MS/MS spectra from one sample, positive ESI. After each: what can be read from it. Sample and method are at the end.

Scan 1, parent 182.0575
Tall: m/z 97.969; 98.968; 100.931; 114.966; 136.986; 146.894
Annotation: Tentative composition C7H13KNO2+. This ion alone may not settle the call. Much of the strong signal is not assigned to this ion. The spectrum may be mixed. RT = 1.6 min CE 15.

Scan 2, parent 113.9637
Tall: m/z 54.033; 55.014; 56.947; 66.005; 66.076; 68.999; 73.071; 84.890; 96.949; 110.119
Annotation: Formula: undetermined. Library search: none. RT = 2.2 min CE 15.

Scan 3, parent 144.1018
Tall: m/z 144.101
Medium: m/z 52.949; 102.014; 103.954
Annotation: Tentative composition C7H14NO2+. The spectrum may be mixed. RT = 3.0 min CE 15.

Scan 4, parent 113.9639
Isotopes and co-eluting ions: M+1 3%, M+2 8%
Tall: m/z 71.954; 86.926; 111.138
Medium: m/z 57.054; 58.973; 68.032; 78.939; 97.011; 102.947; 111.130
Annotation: Precursor loses C2H2O to 71.954. Formula: undetermined. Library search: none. RT = 3.1 min CE 15.

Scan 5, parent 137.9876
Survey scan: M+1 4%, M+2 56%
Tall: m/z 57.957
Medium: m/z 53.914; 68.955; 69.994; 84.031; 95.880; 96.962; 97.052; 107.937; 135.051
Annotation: Formula: undetermined. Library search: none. RT = 4.4 min CE 15.

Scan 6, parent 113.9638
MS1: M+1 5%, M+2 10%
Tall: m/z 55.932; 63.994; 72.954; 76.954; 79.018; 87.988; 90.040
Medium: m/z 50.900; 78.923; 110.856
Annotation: Formula: undetermined. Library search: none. RT = 4.5 min CE 15.

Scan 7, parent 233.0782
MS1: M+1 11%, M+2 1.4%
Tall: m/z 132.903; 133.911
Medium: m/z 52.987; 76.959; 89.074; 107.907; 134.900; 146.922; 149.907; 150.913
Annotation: Tentative composition C11H14NaO4+. This ion alone may not settle the call. Much of the strong signal is not assigned to this ion. RT = 4.7 min CE 15.

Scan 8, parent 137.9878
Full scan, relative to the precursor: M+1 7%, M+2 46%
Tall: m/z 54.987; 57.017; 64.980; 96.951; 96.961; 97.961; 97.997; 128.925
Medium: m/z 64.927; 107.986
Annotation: Likely inorganic or metal-containing ion. This scan alone may not settle the call. (p = 0.78). RT = 5.1 min CE 15.

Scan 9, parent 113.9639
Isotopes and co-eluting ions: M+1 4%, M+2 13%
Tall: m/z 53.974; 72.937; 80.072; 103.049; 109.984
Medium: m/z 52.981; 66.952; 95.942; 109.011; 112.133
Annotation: Formula: undetermined. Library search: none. RT = 5.1 min CE 15.

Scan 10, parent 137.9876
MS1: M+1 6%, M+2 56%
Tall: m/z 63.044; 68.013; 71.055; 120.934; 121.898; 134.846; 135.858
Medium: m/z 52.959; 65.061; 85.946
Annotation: Likely inorganic or metal-containing ion. This scan alone may not settle the call. (p = 0.78). RT = 5.2 min CE 15.

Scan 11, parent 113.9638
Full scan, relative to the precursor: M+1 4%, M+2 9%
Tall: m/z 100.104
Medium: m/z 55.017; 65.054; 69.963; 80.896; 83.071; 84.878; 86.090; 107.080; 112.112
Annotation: Formula: undetermined. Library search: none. RT = 5.4 min CE 15.

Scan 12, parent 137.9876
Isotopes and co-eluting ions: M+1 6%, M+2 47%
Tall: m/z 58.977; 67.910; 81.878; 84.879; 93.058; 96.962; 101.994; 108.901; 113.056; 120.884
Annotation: Formula: undetermined. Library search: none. RT = 5.5 min CE 15.

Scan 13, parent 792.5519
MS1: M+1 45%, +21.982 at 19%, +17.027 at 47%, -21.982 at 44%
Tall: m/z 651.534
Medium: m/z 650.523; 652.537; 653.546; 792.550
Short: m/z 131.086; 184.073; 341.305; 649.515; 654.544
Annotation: Composition C45H79NO8P+; not identified further. RT = 6.3 min CE 15.

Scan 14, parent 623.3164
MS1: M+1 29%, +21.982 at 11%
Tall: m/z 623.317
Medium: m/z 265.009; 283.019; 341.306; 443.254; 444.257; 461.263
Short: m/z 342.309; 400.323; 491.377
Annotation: A weak lead: LPI 18:0, C27H53O12P, [M+Na]+. (p = 0.59). RT = 9.2 min CE 15.
Fragment ions: 341.306 C21H41O3+ | 443.254 C21H41NaO6P+ (C6H12O6 lost) | 461.263 C21H43NaO7P+ (C6H10O5 lost) | 623.317 precursor

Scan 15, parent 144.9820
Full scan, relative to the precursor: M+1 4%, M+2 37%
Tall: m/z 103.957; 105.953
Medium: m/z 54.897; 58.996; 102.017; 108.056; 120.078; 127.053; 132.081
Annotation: Likely inorganic or metal-containing ion. This scan alone may not settle the call. (p = 0.78). RT = 13.4 min CE 15.

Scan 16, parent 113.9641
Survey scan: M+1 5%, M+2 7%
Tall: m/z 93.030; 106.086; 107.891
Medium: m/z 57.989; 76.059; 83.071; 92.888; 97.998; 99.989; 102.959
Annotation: Formula: undetermined. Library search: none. RT = 13.6 min CE 15.

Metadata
Instrument: Waters SYNAPT G2-S
